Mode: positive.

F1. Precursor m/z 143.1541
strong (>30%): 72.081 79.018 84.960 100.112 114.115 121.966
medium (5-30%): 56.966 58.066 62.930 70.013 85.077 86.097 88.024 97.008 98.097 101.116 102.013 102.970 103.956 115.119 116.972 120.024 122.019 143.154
C8H19N2+; most likely C8H18N2 as [M+H]+. No structure assigned. Much of the strong signal is not assigned to this ion. It comes off at 256 s.

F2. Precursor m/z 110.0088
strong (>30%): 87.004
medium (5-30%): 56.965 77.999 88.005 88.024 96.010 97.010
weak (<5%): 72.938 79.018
Probably not a sample metabolite as such: magnesium adduct ion, MgC3H4NO2+. (p = 0.94). It comes off at 257 s.

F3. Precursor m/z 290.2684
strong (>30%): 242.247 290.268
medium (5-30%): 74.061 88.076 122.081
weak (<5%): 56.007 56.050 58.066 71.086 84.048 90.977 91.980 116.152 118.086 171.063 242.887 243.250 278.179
C16H36NO3+; most likely C16H35NO3 as [M+H]+. No structure assigned. (p = 0.88). It comes off at 258 s.
Peak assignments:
  290.268 precursor
  242.247 C15H32NO+ loss of CH4O2
  122.081 C4H12NO3+
  118.086 C5H12NO2+
  88.076 C4H10NO+
  74.061 C3H8NO+
  71.086 C5H11+
  58.066 C3H8N+
  56.050 C3H6N+
Chance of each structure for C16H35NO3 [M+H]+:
  49% N,N-bis(2-hydroxyethyl)dodecan-1-amine oxide, CCCCCCCCCCCC[N+]([O-])(CCO)CCO
  51% not listed

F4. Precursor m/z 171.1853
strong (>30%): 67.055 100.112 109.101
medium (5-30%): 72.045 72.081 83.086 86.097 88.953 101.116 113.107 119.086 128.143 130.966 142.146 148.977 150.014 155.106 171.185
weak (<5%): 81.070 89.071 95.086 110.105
C10H23N2+; most likely C10H22N2 as [M+H]+. No structure assigned. (p = 0.84). It comes off at 260 s.
Peak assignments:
  171.185 precursor
  128.143 C8H18N+ loss of C2H5N
  113.107 C6H13N2+ loss of C4H10
  100.112 C6H14N+ loss of C4H9N
  86.097 C5H12N+ loss of C5H11N
  83.086 C6H11+ loss of C4H12N2
  81.070 C6H9+ loss of C4H14N2
  72.081 C4H10N+ loss of C6H13N
  67.055 C5H7+

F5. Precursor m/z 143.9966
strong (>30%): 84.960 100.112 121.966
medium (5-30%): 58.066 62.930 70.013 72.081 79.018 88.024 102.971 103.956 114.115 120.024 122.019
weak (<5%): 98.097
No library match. No formula scored well. It comes off at 262 s.

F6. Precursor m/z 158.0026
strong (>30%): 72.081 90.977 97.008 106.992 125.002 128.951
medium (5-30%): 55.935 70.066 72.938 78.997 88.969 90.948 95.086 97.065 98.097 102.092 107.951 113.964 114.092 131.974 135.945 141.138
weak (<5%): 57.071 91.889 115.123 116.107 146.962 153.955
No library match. No formula scored well. It comes off at 263 s.

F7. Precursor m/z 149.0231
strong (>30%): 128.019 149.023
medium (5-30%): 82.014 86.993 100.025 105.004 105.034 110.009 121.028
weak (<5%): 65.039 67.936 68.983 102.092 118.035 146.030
The ion is C8H5O3+. May be an in-source fragment. It comes off at 265 s.

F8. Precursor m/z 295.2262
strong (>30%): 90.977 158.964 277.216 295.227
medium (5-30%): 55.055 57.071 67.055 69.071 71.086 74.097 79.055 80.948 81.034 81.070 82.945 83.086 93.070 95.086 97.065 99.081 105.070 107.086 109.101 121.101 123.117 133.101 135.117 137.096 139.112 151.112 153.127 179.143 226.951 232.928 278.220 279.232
C18H31O3+; most likely C18H30O3 as [M+H]+. No structure assigned. (p = 0.82). It comes off at 266 s.
Peak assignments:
  295.227 precursor
  277.216 C18H29O2+ loss of H2O
  179.143 C12H19O+
  153.127 C10H17O+
  151.112 C10H15O+
  139.112 C9H15O+
  137.096 C9H13O+
  135.117 C10H15+
  133.101 C10H13+
  123.117 C9H15+
  121.101 C9H13+
  109.101 C8H13+
  107.086 C8H11+
  105.070 C8H9+
  99.081 C6H11O+
  97.065 C6H9O+
  95.086 C7H11+
  93.070 C7H9+
  83.086 C6H11+
  81.070 C6H9+
  81.034 C5H5O+
  79.055 C6H7+
  71.086 C5H11+
  69.071 C5H9+
  67.055 C5H7+
  57.071 C4H9+
  55.055 C4H7+

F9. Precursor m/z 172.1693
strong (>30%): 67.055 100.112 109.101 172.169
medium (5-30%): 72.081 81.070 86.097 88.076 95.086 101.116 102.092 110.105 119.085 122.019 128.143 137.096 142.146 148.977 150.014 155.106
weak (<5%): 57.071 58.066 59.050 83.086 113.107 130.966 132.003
C10H22NO+; most likely C10H21NO as [M+H]+. No structure assigned. (p = 0.81). It comes off at 267 s.
Peak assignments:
  172.169 precursor
  128.143 C8H18N+ loss of C2H4O
  109.101 C8H13+ loss of C2H9NO
  102.092 C5H12NO+ loss of C5H10
  100.112 C6H14N+ loss of C4H8O
  95.086 C7H11+ loss of C3H11NO
  88.076 C4H10NO+ loss of C6H12
  86.097 C5H12N+ loss of C5H10O
  83.086 C6H11+ loss of C4H11NO
  81.070 C6H9+ loss of C4H13NO
  72.081 C4H10N+
  67.055 C5H7+
  59.050 C3H7O+
  58.066 C3H8N+
  57.071 C4H9+

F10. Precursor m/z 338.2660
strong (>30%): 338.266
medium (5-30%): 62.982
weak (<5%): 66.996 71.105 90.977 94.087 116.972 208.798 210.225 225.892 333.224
The ion is C18H37NNaO3+. This ion alone may not settle the call. It comes off at 268 s.

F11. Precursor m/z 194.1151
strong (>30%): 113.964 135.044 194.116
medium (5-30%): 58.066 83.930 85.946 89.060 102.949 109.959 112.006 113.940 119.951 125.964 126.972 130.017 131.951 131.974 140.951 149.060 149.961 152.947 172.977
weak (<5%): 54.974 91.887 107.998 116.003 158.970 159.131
Reads as inorganic or metal-containing ion. This scan alone may not settle the call. (p = 0.78). It comes off at 269 s.

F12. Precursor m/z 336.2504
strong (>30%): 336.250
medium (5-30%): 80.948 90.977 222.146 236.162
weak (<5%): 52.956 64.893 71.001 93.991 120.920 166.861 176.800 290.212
The ion is C18H35NNaO3+. This scan alone may not settle the call. It comes off at 272 s.

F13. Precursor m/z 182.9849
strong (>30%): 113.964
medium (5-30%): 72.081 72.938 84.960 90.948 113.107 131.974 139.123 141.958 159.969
Reads as inorganic or metal-containing ion. (p = 0.80). It comes off at 272 s.

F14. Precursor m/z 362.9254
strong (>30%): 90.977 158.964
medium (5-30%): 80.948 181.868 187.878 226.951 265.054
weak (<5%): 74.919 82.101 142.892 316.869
Probably not a sample metabolite as such: salt cluster ion, C5H5O10Na6+. (p = 0.94). It comes off at 272 s.

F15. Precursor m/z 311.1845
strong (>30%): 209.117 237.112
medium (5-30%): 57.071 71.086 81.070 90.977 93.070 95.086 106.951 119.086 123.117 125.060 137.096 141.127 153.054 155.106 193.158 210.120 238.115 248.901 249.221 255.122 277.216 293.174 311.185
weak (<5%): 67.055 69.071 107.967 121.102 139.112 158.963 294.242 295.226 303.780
C17H27O5+; most likely C17H26O5 as [M+H]+. No structure assigned. (p = 0.83). It comes off at 273 s.
Peak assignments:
  311.185 precursor
  293.174 C17H25O4+ loss of H2O
  255.122 C13H19O5+ loss of C4H8
  237.112 C13H17O4+ loss of C4H10O
  209.117 C12H17O3+
  193.158 C13H21O+
  155.106 C9H15O2+
  153.054 C8H9O3+
  141.127 C9H17O+
  139.112 C9H15O+
  137.096 C9H13O+
  125.060 C7H9O2+
  123.117 C9H15+
  121.102 C9H13+
  119.086 C9H11+
  95.086 C7H11+
  93.070 C7H9+
  81.070 C6H9+
  71.086 C5H11+
  69.071 C5H9+
  67.055 C5H7+
  57.071 C4H9+

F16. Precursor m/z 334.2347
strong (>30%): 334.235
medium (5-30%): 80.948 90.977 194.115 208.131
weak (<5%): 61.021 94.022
Ion formula probably C18H33NNaO3+. This scan alone may not settle the call. It comes off at 274 s.

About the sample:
Mass spectrometer: Q Exactive
Study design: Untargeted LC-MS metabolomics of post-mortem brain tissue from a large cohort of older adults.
Run type: blank
Title: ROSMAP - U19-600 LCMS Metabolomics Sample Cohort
